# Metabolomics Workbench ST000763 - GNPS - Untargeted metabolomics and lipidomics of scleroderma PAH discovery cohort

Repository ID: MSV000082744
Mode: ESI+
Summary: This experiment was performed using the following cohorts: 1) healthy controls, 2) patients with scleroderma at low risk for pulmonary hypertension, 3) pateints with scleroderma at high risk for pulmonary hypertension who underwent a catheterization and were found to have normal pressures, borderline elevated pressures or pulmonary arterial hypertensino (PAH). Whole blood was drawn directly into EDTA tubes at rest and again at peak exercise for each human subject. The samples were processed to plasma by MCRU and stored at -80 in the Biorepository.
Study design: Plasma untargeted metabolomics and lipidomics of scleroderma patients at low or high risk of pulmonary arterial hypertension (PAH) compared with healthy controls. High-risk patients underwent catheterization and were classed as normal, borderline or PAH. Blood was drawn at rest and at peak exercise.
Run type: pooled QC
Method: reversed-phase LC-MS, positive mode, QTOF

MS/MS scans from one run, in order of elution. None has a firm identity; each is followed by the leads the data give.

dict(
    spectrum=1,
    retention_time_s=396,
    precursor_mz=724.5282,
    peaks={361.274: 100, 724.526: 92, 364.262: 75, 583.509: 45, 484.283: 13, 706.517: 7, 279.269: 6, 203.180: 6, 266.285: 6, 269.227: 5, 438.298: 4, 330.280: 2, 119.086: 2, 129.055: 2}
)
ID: A weak lead: PE O-36:5, C41H74NO7P, [M+H]+. (p = 0.59).
Peak assignments: 203.180 C15H23+; 266.285 C18H36N+; 269.227 C20H29+; 279.269 C19H35O+; 361.274 C23H37O3+; 484.283 C25H43NO6P+; 583.509 C39H67O3+; 706.517 C41H73NO6P+; 724.526 C41H75NO7P+ (precursor)

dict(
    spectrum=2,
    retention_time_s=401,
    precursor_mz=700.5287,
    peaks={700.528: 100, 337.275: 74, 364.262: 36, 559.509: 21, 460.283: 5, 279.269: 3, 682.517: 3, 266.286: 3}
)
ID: A weak lead: PE O-34:3, C39H74NO7P, [M+H]+. (p = 0.58).
Peak assignments: 279.269 C19H35O+; 337.275 C21H37O3+; 460.283 C23H43NO6P+; 559.509 C37H67O3+; 700.528 C39H75NO7P+ (precursor)

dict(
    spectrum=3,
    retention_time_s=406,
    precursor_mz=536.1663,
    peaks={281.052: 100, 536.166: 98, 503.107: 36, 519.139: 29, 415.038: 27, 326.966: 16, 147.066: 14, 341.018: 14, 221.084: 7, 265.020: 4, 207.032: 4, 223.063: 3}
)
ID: Reads as siloxane background ion. (p = 0.95)

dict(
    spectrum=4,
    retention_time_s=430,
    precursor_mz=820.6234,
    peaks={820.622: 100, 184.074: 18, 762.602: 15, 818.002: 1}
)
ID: Likely the lipid PC O-40:6 (C48H86NO7P, [M+H]+). A better scan would help confirm this. (p = 0.77).
Peak assignments: 184.074 C5H15NO4P+; 820.622 C48H87NO7P+ (precursor)

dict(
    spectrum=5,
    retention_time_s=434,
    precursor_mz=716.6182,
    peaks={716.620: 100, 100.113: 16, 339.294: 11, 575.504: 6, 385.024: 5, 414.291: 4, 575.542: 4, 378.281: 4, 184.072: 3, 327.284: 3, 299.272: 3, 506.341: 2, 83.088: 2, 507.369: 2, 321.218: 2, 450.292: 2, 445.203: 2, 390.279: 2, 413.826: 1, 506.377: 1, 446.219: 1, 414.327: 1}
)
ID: Ion formula probably C45H82NO5+. (p = 0.56).
Peak assignments: 100.113 C6H14N+; 184.072 C9H12O4+•; 299.272 C22H35+; 339.294 C24H37N+•; 378.281 C26H36NO+; 390.279 C27H36NO+; 575.504 C37H67O4+; 575.542 C38H71O3+; 716.620 C45H82NO5+ (precursor)

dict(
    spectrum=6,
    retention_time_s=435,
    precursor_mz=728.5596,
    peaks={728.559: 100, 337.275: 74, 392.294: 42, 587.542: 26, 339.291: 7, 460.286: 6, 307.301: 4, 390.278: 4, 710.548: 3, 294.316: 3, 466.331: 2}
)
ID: A weak lead: PE O-36:3, C41H78NO7P, [M+H]+. (p = 0.52).
Peak assignments: 294.316 C20H40N+; 307.301 C21H39O+; 337.275 C21H37O3+; 339.291 C21H39O3+; 587.542 C39H71O3+; 710.548 C41H77NO6P+; 728.559 C41H79NO7P+ (precursor)

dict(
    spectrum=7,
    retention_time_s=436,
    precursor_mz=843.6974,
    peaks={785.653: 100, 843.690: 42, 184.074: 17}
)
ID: A weak lead: PC O-40:3, C48H92NO7P, [M+NH4]+. (p = 0.64).
Peak assignments: 184.074 C5H15NO4P+; 785.653 C45H90N2O6P+; 843.690 C48H96N2O7P+ (precursor)

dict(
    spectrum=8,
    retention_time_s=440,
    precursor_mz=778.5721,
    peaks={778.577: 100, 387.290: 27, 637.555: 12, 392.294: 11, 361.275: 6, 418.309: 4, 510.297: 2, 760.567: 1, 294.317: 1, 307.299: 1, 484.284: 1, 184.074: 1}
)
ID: A weak lead: PE O-40:6, C45H80NO7P, [M+H]+. (p = 0.55).
Peak assignments: 361.275 C23H37O3+; 387.290 C25H39O3+; 510.297 C27H45NO6P+; 760.567 C45H79NO6P+; 778.577 C45H81NO7P+ (precursor)

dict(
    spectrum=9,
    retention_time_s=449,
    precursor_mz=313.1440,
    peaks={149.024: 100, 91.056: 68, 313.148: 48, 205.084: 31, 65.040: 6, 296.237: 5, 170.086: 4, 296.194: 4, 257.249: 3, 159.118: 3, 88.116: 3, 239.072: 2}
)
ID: [M+H]+ of C19H20O4; probably Benzyl butyl phthalate, CCCCOC(=O)c1ccccc1C(=O)OCc1ccccc1 or a near isomer. Likely class: Benzene and substituted derivatives. A better scan would help confirm this. (p = 0.77).
Ranked candidates for C19H20O4 [M+H]+: Benzyl butyl phthalate, CCCCOC(=O)c1ccccc1C(=O)OCc1ccccc1, p=0.77; other, p=0.23
Peak assignments: 149.024 C8H5O3+

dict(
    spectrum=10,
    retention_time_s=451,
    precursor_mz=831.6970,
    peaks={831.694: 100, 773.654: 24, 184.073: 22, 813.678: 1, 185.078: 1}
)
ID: A weak lead: SM 42:1;O3, C47H95N2O7P, [M+H]+. A better scan would help confirm this. (p = 0.68).
Peak assignments: 184.073 C5H15NO4P+; 773.654 C44H90N2O6P+; 831.694 C47H96N2O7P+ (precursor)

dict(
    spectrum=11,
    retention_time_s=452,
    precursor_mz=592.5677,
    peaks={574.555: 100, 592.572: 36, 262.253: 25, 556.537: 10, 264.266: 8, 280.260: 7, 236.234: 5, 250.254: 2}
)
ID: A weak lead: Cer 38:2;O2, C38H73NO3, [M+H]+. (p = 0.59).
Peak assignments: 262.253 C18H32N+; 574.555 C38H72NO2+; 592.572 C38H74NO3+ (precursor)

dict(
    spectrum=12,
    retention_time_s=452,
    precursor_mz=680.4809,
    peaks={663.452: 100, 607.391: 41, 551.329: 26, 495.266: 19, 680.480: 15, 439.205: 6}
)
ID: Likely Tris(2,4-di-tert-butylphenyl)phosphate, CC(C)(C)c1ccc(OP(=O)(Oc2ccc(C(C)(C)C)cc2C(C)(C)C)Oc2ccc(C(C)(C)C)cc2C(C)(C)C)c(C(C)(C)C)c1 (C42H63O4P, [M+NH4]+). (p = 0.73).
Ranked candidates for C42H63O4P [M+NH4]+: Tris(2,4-di-tert-butylphenyl)phosphate, CC(C)(C)c1ccc(OP(=O)(Oc2ccc(C(C)(C)C)cc2C(C)(C)C)Oc2ccc(C(C)(C)C)cc2C(C)(C)C)c(C(C)(C)C)c1, p=0.73; tris(3,5-ditert-butylphenyl) phosphate, CC(C)(C)c1cc(OP(=O)(Oc2cc(C(C)(C)C)cc(C(C)(C)C)c2)Oc2cc(C(C)(C)C)cc(C(C)(C)C)c2)cc(C(C)(C)C)c1, p=0.04; other, p=0.23
Peak assignments: 439.205 C26H32O4P+; 495.266 C30H40O4P+; 551.329 C34H48O4P+; 607.391 C38H56O4P+; 663.452 C42H64O4P+; 680.480 C42H67NO4P+ (precursor)

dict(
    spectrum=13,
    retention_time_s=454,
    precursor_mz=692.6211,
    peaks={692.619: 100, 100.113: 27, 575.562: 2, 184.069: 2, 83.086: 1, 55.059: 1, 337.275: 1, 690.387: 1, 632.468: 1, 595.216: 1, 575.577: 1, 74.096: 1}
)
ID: C43H82NO5+; most likely C43H81NO5 as [M+H]+. No structure assigned. (p = 0.81).
Peak assignments: 83.086 C6H11+; 100.113 C6H14N+; 692.619 C43H82NO5+ (precursor)

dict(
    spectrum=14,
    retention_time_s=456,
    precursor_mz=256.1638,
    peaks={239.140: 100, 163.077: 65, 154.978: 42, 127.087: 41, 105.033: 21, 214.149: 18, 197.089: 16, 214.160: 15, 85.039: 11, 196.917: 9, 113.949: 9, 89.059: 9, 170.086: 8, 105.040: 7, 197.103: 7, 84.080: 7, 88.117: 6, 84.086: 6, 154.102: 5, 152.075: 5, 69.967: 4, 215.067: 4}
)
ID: Small ions: 89.059 C4H9O2+, 85.039 C3H5N2O+. No confident formula. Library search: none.

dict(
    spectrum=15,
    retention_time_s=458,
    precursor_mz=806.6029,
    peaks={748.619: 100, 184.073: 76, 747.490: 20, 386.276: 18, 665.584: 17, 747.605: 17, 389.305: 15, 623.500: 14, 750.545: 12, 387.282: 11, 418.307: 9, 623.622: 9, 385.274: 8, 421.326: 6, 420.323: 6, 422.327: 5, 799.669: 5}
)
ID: Ion formula probably C47H85NO7P+. (p = 0.54).
Peak assignments: 184.073 C5H15NO4P+; 389.305 C25H41O3+; 418.307 C22H45NO4P+; 420.323 C22H47NO4P+; 422.327 C25H44NO4+; 747.605 C46H84O5P+; 750.545 C43H77NO7P+

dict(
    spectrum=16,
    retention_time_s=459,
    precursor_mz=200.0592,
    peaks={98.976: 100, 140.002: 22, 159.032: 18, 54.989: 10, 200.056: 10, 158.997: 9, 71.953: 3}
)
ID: Reads as calcium adduct ion (CaC7H14NO3+). (p = 0.58)

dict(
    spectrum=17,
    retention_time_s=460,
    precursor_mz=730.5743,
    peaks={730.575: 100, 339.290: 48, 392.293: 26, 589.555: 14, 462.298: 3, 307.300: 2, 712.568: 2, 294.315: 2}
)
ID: A weak lead: PE O-36:2, C41H80NO7P, [M+H]+. (p = 0.55).
Peak assignments: 307.300 C21H39O+; 339.290 C21H39O3+; 462.298 C23H45NO6P+; 589.555 C39H73O3+; 712.568 C41H79NO6P+; 730.575 C41H81NO7P+ (precursor)

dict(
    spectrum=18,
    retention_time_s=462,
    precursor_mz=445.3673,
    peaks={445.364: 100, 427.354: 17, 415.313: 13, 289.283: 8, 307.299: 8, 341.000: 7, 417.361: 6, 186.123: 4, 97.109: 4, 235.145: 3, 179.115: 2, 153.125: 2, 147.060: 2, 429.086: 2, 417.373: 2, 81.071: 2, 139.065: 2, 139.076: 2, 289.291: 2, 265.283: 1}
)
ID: Neutral losses: CO to 417.373. Small ions: 81.071 C6H9+. No confident formula. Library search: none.

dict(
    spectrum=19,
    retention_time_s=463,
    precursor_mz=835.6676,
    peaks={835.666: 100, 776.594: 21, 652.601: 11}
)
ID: Lipid SM 42:2;O2 (C47H93N2O6P, [M+Na]+); chains and positions are not fixed. (p = 0.95).
Peak assignments: 776.594 C44H84NNaO6P+; 835.666 C47H93N2NaO6P+ (precursor)

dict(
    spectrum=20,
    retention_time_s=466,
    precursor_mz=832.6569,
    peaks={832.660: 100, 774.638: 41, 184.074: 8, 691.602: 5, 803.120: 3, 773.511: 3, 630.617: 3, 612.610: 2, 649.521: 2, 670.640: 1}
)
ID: Ion formula probably C50H91NO6P+. A better scan would help confirm this.

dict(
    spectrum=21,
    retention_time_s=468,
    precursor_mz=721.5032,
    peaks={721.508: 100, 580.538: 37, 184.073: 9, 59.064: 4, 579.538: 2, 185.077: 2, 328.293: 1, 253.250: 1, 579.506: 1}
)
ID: Ion formula probably C44H70N2O4P+. This ion alone may not settle the call.

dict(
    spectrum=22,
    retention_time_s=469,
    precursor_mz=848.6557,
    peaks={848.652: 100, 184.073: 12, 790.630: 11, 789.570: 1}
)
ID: Ion formula probably C50H91NO7P+. (p = 0.65).
Peak assignments: 184.073 C5H15NO4P+; 848.652 C50H91NO7P+ (precursor)
